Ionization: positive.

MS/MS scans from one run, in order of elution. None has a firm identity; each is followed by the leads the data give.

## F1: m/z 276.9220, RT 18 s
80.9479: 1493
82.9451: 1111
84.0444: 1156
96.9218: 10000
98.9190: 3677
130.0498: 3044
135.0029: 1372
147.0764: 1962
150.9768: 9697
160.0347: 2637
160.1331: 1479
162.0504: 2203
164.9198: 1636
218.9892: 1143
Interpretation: Unassigned.

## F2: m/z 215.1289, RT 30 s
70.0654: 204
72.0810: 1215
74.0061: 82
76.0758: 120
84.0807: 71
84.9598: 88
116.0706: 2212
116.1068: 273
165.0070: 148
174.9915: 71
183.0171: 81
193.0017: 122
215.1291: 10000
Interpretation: Small ions: 76.0758 C3H10NO+, 72.0810 C4H10N+, 70.0654 C4H8N+.

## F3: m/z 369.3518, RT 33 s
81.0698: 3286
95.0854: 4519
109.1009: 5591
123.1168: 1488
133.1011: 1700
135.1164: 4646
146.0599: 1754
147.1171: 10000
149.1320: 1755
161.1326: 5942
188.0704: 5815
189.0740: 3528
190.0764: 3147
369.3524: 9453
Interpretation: [M+H-2H2O]+ of C27H48O2; a weak lead is 5-beta-cholestan-3-beta,6-beta-diol, CC(C)CCCC(C)C1CCC2C3CC(O)C4CC(O)CCC4(C)C3CCC12C or something close to it.
Peak formulas, by exact mass: m/z 81.0698 C6H9+; m/z 95.0854 C7H11+; m/z 109.1009 C8H13+; m/z 123.1168 C9H15+; m/z 133.1011 C10H13+; m/z 135.1164 C10H15+; m/z 147.1171 C11H15+; m/z 149.1320 C11H17+; m/z 161.1326 C12H17+; m/z 369.3524 C27H45+ precursor
